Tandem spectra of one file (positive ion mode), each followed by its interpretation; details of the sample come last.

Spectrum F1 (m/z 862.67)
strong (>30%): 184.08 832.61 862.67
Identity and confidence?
Best ion formula, uncertain: C51H93NO7P+. A better scan would help confirm this. Retention time: 0.8 min.

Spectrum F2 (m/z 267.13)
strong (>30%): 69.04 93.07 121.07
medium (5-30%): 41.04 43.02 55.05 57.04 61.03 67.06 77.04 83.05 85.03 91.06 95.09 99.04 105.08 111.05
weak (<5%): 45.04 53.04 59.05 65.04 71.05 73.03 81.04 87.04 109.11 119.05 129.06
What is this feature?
Best ion formula, uncertain: C13H19N2O4+. The call may need more than this one scan. Retention time: 0.6 min.

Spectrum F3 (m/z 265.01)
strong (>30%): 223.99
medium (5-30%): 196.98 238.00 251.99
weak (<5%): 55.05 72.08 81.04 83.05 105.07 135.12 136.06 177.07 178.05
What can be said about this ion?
Reads as inorganic or metal-containing ion. (p = 0.80). Retention time: 0.7 min.

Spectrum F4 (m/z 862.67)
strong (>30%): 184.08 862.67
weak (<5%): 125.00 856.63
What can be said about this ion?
Best ion formula, uncertain: C51H93NO7P+. A better scan would help confirm this. Retention time: 0.9 min.

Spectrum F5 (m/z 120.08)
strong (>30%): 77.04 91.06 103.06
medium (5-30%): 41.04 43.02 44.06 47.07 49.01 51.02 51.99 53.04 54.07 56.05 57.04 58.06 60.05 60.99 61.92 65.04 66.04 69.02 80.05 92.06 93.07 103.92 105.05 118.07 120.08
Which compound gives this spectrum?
Best ion formula, uncertain: C5H14NS+. (p = 0.57). Retention time: 0.6 min.

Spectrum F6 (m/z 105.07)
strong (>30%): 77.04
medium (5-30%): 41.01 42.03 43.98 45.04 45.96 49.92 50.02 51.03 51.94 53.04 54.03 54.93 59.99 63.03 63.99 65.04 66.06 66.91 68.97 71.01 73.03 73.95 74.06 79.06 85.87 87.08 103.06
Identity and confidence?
Best ion formula, uncertain: C5H13S+. A better scan would help confirm this. Retention time: 0.6 min.

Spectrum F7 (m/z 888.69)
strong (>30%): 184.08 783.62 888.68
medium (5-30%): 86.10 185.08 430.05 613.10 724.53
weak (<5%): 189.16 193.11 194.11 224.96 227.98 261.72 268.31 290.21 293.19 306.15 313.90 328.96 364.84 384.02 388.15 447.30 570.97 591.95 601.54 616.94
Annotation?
Best ion formula, uncertain: C53H95NO7P+. A better scan would help confirm this. Retention time: 0.9 min.

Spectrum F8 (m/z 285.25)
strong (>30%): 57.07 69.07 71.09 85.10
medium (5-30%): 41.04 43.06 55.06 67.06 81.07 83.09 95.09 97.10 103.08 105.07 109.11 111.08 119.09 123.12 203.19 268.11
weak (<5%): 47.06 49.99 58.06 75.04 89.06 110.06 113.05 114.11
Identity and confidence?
Best ion formula, uncertain: C16H33N2O2+. (p = 0.55). Retention time: 0.7 min.

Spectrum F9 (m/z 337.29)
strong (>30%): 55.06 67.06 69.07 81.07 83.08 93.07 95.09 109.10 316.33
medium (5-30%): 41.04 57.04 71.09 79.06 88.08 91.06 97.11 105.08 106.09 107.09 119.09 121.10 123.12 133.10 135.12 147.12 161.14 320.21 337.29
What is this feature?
Best ion formula, uncertain: C20H37N2O2+. Retention time: 0.6 min.

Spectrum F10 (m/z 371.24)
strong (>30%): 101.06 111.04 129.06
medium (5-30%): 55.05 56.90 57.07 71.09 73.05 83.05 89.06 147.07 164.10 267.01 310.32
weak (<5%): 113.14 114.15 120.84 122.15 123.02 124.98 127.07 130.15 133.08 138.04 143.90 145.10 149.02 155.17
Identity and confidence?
Best ion formula, uncertain: C20H35O6+. Retention time: 1.3 min.

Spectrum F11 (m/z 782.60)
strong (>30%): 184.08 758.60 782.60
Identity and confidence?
Best ion formula, uncertain: C45H85NO7P+. A better scan would help confirm this. Retention time: 0.8 min.

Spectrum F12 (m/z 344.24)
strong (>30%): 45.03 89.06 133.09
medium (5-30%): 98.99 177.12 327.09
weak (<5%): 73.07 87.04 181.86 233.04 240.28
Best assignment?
Best ion formula, uncertain: C18H34NO5+. The call may need more than this one scan. (p = 0.82). Retention time: 1.2 min.

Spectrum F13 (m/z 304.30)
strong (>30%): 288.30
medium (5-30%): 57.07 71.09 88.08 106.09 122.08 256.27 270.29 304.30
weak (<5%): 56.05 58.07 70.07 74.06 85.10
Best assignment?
Best ion formula, uncertain: C21H38N+. The call may need more than this one scan. Retention time: 0.8 min.

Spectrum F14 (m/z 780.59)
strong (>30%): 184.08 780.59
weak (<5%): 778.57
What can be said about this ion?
Best ion formula, uncertain: C43H84NNaO7P+. Another ion of the same compound would help confirm this. Retention time: 0.8 min.

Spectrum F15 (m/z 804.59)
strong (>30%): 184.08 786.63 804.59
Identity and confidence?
Best ion formula, uncertain: C45H84NNaO7P+. Another ion of the same compound would help confirm this. Retention time: 0.8 min.

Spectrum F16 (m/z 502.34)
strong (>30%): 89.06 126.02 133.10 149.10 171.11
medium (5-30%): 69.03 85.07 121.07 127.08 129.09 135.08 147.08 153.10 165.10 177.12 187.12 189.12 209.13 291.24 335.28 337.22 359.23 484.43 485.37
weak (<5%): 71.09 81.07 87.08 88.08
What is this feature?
Best ion formula, uncertain: C30H48NO3S+. (p = 0.55). Retention time: 0.6 min.

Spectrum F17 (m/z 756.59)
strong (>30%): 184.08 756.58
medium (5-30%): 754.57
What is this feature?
Ion formula C43H83NO7P+; adduct and structure open. A better scan would help confirm this. Retention time: 0.8 min.

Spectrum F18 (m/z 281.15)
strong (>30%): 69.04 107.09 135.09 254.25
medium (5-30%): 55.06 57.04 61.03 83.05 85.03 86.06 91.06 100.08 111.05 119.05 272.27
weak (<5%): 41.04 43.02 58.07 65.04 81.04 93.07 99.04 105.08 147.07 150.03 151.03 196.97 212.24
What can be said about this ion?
Best ion formula, uncertain: C14H21N2O4+. The call may need more than this one scan. (p = 0.59). Retention time: 0.6 min.
Structure candidates, most likely first: C[N+](C)(C)CC(=O)NC(Cc1ccc(O)cc1)C(=O)O as [M]+ 0.35 | Val-Tyr, CC(C)C(N)C(=O)NC(Cc1ccc(O)cc1)C(=O)O as [M+H]+ 0.05 | something else 0.60

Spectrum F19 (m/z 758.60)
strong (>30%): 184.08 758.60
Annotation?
Best ion formula, uncertain: C43H85NO7P+. A better scan would help confirm this. Retention time: 0.8 min.

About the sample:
Species: Homo sapiens
Mass spectrometer: ABI Sciex 6600 TripleTOF
Preparation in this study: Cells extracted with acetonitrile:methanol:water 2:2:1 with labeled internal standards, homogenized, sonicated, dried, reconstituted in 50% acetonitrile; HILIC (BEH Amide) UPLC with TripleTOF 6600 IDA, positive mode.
Genotype: YEATS5 knockdown
Material: breast cancer cells
Strain: MCF-7
Sample metadata: sample source: MCF-7 cell; chromatography: Reversed phase; ACQUITY UPLC BEH Amide (100 x 2.1mm,1.7um)
Project: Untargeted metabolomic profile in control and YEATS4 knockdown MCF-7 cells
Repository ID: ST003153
